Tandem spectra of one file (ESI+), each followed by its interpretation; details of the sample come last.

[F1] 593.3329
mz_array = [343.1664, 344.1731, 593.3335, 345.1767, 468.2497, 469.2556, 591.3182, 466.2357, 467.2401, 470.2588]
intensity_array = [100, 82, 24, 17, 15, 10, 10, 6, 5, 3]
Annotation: C33H45N4O6+; most likely C33H44N4O6 as [M+H]+. No structure assigned. Estimated probability 0.88. RT = 4.4 min.
Peak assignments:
- 343.1664 C19H23N2O4+
- 466.2357 C26H32N3O5+
- 468.2497 C26H34N3O5+
- 593.3335 precursor
Structure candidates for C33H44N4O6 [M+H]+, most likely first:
- CCC1=C(C)C(=O)NC1CC1=NC(=Cc2[nH]c(CC3NC(=O)C(CC)C3C)c(C)c2CCC(=O)O)C(CCC(=O)O)=C1C (in silico) 0.12
- CCC=C(C)C(Cc1[nH]c(C=C2N=C(CC3NC(=O)C(C)=C3CC)C(C)=C2CCC(=O)O)c(CCC(=O)O)c1C)NC=O 0.04
- something else 0.84

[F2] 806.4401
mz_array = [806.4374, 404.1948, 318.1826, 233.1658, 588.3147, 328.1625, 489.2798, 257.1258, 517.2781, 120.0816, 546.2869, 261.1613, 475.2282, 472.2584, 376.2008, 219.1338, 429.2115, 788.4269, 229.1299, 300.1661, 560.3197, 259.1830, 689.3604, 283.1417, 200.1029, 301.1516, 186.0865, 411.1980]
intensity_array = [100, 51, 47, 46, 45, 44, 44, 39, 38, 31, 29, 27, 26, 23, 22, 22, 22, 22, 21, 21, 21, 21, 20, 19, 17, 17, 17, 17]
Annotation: C37H60N9O11+; most likely C37H59N9O11 as [M+H]+. No structure assigned. Estimated probability 0.70. RT = 3.7 min.
Peak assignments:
- 120.0816 C8H10N+
- 229.1299 C9H17N4O3+
- 233.1658 C14H21N2O+
- 259.1830 C16H23N2O+
- 261.1613 C15H21N2O2+
- 689.3604 C32H49N8O9+
- 806.4374 precursor

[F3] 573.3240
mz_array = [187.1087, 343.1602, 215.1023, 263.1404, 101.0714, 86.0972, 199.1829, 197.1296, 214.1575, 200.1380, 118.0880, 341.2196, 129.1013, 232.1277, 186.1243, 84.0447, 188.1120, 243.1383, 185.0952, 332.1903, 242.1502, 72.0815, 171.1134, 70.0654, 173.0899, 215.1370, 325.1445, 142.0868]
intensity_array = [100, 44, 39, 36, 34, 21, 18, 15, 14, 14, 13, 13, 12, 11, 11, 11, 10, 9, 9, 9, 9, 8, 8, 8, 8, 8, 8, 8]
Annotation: C25H45N6O9+; most likely C25H44N6O9 as [M+H]+. No structure assigned. Likely class: Carboxylic acids and derivatives. Estimated probability 0.89. RT = 3.7 min.
Peak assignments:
- 70.0654 C4H8N+
- 72.0815 C4H10N+
- 84.0447 C4H6NO+
- 86.0972 C5H12N+
- 101.0714 C4H9N2O+
- 118.0880 C5H12NO2+
- 142.0868 C7H12NO2+
- 171.1134 C8H15N2O2+
- 186.1243 C8H16N3O2+
- 187.1087 C8H15N2O3+
- 197.1296 C10H17N2O2+
- 199.1829 C11H23N2O+
- 242.1502 C11H20N3O3+
- 263.1404 C14H19N2O3+
Structure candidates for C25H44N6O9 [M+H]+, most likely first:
- CC(C)CC(NC(=O)C(CCC(N)=O)NC(=O)C(NC(=O)C(N)CC(=O)O)C(C)C)C(=O)NC(C(=O)O)C(C)C (in silico) 0.07
- CCC(C)C(NC(=O)C(CCC(N)=O)NC(=O)C(NC(=O)C(N)CC(=O)O)C(C)C)C(=O)NC(C(=O)O)C(C)C (in silico) 0.04
- something else 0.89

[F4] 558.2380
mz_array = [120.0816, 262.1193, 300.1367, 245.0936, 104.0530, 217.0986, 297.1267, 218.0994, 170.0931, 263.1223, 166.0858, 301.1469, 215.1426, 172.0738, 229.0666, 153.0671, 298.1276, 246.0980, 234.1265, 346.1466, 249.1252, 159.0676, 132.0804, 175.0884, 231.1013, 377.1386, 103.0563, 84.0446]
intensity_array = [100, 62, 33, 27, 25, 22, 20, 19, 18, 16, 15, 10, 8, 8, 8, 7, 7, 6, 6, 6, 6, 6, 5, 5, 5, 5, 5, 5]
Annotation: [M+H]+ of C27H35N5O6S; probably CSCCC(NC(=O)C(CC(N)=O)NC(=O)C(N)Cc1ccccc1)C(=O)NC(Cc1ccccc1)C(=O)O or a near isomer. Likely class: Polypeptides. Estimated probability 0.73. RT = 4.1 min.
Peak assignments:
- 84.0446 C4H6NO+
- 104.0530 C4H10NS+
- 120.0816 C8H10N+
- 132.0804 C9H10N+
- 153.0671 C7H9N2O2+
- 159.0676 C8H7N4+
- 170.0931 C7H12N3O2+
- 175.0884 C10H11N2O+
- 217.0986 C12H13N2O2+
- 218.0994 C13H16NS+
- 249.1252 C13H17N2O3+
- 262.1193 C13H16N3O3+
Structure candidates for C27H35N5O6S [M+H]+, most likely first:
- CSCCC(NC(=O)C(CC(N)=O)NC(=O)C(N)Cc1ccccc1)C(=O)NC(Cc1ccccc1)C(=O)O 0.73
- something else 0.27

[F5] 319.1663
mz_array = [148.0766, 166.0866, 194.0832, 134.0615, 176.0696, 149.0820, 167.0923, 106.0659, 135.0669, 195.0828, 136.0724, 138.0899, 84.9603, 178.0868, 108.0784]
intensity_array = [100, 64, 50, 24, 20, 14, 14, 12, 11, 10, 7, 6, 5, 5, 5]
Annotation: C17H23N2O4+; most likely C17H22N2O4 as [M+H]+. No structure assigned. Estimated probability 0.87. RT = 4.3 min.
Peak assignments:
- 106.0659 C7H8N+
- 134.0615 C8H8NO+
- 148.0766 C9H10NO+
- 166.0866 C9H12NO2+
- 178.0868 C10H12NO2+
- 194.0832 C10H12NO3+
- 195.0828 C14H11O+

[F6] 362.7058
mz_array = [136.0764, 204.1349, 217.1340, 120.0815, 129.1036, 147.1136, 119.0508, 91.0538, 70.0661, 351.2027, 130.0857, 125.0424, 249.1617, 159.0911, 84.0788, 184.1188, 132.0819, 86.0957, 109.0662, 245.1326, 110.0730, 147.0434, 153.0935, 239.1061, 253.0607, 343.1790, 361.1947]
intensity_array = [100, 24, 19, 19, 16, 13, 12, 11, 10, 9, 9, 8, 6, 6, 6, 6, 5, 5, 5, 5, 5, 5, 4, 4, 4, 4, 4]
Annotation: Fragments with one fitting formula: 132.0819 C9H10N+, 129.1036 C6H13N2O+, 120.0815 C8H10N+, 109.0662 C7H9O+, 86.0957 C5H12N+, 70.0661 C4H8N+. Commonly read as 120.0815 (phenylalanine immonium), though other structures fit. RT = 3.6 min

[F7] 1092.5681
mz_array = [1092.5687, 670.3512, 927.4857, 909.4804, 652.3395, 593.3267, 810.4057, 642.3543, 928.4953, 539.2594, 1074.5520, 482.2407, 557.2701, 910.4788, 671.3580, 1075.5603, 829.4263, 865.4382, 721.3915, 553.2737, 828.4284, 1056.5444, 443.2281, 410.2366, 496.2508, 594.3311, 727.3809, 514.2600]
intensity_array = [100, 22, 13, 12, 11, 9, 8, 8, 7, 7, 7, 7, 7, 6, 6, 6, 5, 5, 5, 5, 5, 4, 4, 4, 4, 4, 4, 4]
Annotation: Tentative composition C53H87O23+. What was isolated is the M+1 isotope of that ion. RT = 4.0 min

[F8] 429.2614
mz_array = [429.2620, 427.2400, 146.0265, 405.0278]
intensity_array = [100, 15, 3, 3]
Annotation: Ion formula C24H38NaO5+; adduct and structure open. A better scan would help confirm this. RT = 4.8 min

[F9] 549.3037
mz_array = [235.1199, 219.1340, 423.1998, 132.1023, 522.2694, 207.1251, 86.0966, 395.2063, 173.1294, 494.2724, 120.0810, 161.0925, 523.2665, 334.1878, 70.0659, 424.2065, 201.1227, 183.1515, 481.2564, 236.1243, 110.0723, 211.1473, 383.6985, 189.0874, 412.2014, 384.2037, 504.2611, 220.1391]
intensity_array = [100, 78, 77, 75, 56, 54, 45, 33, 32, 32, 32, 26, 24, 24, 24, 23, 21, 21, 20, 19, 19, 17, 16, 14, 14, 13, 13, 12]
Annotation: Fragments with one fitting formula: 161.0925 C6H13N2O3+, 120.0810 C8H10N+, 86.0966 C5H12N+, 70.0659 C4H8N+. Commonly read as 120.0810 (phenylalanine immonium), 86.0966 (leucine or isoleucine immonium), 70.0659 (proline immonium), though other structures fit. RT = 4.3 min

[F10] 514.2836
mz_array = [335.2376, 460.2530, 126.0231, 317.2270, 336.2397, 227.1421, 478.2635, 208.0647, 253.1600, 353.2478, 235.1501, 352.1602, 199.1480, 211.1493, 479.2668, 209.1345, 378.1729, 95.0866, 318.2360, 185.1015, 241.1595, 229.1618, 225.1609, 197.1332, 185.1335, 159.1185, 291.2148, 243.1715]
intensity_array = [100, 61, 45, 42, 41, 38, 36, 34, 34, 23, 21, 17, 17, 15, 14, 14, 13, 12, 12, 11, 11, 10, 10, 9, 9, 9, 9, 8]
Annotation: [M+H]+ of C26H43NO7S; best candidate, uncertain: 7-oxo-taurodeoxycholate, CC(CCC(=O)NCCS(=O)(=O)O)C1CCC2C3C(=O)CC4CC(O)CCC4(C)C3CC(O)C12C. Likely class: Steroids and steroid derivatives. Estimated probability 0.51. RT = 4.8 min.
Peak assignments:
- 95.0866 C7H11+
- 126.0231 C2H8NO3S+
- 159.1185 C12H15+
- 185.1015 C10H17OS+
- 185.1335 C14H17+
- 197.1332 C15H17+
- 199.1480 C15H19+
- 208.0647 C7H14NO4S+
- 209.1345 C16H17+
- 211.1493 C16H19+
- 229.1618 C13H25OS+
- 235.1501 C18H19+
- 241.1595 C17H21O+
- 253.1600 C18H21O+
- 291.2148 C19H31S+
- 317.2270 C24H29+
- 335.2376 C24H31O+
- 352.1602 C18H26NO4S+
- 353.2478 C24H33O2+
- 460.2530 C26H38NO4S+ (3 H2O lost)
- 478.2635 C26H40NO5S+ (2 H2O lost)
Structure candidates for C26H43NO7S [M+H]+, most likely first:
- 7-oxo-taurodeoxycholate, CC(CCC(=O)NCCS(=O)(=O)O)C1CCC2C3C(=O)CC4CC(O)CCC4(C)C3CC(O)C12C 0.51
- something else 0.49

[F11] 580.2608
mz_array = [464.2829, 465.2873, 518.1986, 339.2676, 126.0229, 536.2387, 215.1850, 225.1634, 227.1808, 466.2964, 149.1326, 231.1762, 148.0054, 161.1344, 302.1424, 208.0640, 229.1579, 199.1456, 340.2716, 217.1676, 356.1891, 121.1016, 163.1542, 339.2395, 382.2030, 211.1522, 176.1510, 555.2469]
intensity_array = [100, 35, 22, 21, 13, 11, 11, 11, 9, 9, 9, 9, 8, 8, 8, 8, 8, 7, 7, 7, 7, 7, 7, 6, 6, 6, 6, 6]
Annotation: [M+H]+ of C26H45NO9S2; probably taurodeoxycholic acid 3-sulfate, CC(CCC(=O)NCCS(=O)(=O)O)C1CCC2C3CCC4CC(OS(=O)(=O)O)CCC4(C)C3CC(O)C12C or a near isomer. Likely class: Steroids and steroid derivatives. Estimated probability 0.88. RT = 4.8 min.
Peak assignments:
- 121.1016 C9H13+
- 126.0229 C2H8NO3S+
- 149.1326 C11H17+
- 161.1344 C12H17+
- 208.0640 C7H14NO4S+
- 211.1522 C13H23S+
- 215.1850 C13H27S+
- 225.1634 C17H21+
- 227.1808 C17H23+
- 231.1762 C16H23O+
- 339.2676 C24H35O+
- 356.1891 C18H30NO4S+
- 382.2030 C23H28NO4+
- 536.2387 C24H42NO8S2+ (C2H4O lost)
Structure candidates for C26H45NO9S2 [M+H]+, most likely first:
- taurodeoxycholic acid 3-sulfate, CC(CCC(=O)NCCS(=O)(=O)O)C1CCC2C3CCC4CC(OS(=O)(=O)O)CCC4(C)C3CC(O)C12C 0.34
- Taurochenodeoxycholic acid 3-sulfate, CC(CCC(=O)NCCS(=O)(=O)O)C1CCC2C3C(O)CC4CC(OS(=O)(=O)O)CCC4(C)C3CCC12C 0.03
- something else 0.63

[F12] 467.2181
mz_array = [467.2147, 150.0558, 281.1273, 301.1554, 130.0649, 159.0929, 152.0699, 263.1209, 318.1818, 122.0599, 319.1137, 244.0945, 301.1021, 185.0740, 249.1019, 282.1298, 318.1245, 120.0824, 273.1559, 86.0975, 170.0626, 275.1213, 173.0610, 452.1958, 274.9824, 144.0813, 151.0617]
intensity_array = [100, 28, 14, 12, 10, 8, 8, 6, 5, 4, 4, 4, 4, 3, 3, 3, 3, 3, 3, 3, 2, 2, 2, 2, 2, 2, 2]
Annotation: Fragments with one fitting formula: 144.0813 C10H10N+, 120.0824 C8H10N+, 86.0975 C5H12N+. RT = 4.1 min

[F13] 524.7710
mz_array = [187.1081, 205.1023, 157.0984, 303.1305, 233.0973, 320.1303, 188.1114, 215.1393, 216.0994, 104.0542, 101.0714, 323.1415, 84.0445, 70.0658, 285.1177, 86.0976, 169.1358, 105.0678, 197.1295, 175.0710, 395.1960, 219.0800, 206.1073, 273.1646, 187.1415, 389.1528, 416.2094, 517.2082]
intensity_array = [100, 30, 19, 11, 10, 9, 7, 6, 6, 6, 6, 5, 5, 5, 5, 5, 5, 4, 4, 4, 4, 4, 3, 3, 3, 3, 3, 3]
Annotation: Fragments with one fitting formula: 101.0714 C4H9N2O+, 84.0445 C4H6NO+, 70.0658 C4H8N+. RT = 3.8 min

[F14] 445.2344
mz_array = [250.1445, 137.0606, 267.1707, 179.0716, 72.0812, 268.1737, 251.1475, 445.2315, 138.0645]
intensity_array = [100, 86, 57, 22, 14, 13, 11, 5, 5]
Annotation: [M+H]+ of C24H32N2O6; best candidate, uncertain: JBIR-94, COc1cc(CCC(=O)NCCCCNC(=O)CCc2ccc(O)c(OC)c2)ccc1O. Likely class: Phenols. Estimated probability 0.66. RT = 4.1 min.
Peak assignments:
- 72.0812 C4H10N+
- 137.0606 C8H9O2+
- 179.0716 C10H11O3+
- 250.1445 C14H20NO3+
- 267.1707 C14H23N2O3+
- 445.2315 precursor
Structure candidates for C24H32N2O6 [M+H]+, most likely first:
- JBIR-94, COc1cc(CCC(=O)NCCCCNC(=O)CCc2ccc(O)c(OC)c2)ccc1O 0.66
- something else 0.34

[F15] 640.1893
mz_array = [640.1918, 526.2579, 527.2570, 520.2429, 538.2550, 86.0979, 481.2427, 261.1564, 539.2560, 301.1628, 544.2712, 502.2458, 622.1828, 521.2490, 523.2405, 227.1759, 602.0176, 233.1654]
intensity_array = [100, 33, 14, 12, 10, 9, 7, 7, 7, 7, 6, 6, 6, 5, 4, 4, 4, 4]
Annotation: Precursor loses H2O to 622.1828. Fragments with one fitting formula: 86.0979 C5H12N+. Commonly read as 86.0979 (leucine or isoleucine immonium), though other structures fit. RT = 4.8 min

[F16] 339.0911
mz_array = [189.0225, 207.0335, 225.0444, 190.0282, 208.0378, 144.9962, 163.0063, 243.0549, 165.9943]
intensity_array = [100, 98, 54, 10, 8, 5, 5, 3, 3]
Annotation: Reads as siloxane background ion. Estimated probability 0.95. RT = 4.4 min

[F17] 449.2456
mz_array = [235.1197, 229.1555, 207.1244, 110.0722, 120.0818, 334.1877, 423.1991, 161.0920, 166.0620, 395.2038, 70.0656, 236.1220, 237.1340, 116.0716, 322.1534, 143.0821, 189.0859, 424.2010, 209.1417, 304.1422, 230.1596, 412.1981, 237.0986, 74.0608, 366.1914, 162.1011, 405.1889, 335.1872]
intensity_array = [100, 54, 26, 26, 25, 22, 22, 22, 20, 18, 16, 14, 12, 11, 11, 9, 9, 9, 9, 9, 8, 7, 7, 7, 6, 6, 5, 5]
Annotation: Reads as magnesium adduct ion (MgC17H37N4O8+). Estimated probability 0.81. RT = 3.9 min

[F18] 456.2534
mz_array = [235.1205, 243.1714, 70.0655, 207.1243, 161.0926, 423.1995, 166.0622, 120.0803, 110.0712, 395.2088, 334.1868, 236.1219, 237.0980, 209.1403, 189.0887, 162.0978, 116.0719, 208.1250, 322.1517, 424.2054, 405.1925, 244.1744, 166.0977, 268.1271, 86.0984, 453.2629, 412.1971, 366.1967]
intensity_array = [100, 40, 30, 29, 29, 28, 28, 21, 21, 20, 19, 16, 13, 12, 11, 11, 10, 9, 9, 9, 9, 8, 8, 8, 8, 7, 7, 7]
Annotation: Fragments with one fitting formula: 116.0719 C5H10NO2+, 70.0655 C4H8N+. Commonly read as 70.0655 (proline immonium), though other structures fit. RT = 4.2 min

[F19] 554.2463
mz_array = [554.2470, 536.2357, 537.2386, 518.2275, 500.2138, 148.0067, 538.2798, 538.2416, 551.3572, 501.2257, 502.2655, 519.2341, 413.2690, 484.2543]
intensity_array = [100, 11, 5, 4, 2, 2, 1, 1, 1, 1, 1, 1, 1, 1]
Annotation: Precursor loses H2O to 536.2357, 2 H2O to 518.2275, 3 H2O to 500.2138. RT = 4.9 min

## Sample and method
Source: Acinonyx jubatus
Instrument: maXis
Run details: method: C18 positive ESI maXis; treatment: diet change to new meat diet; time: DAY 2; material: feces; health: healthy
Project: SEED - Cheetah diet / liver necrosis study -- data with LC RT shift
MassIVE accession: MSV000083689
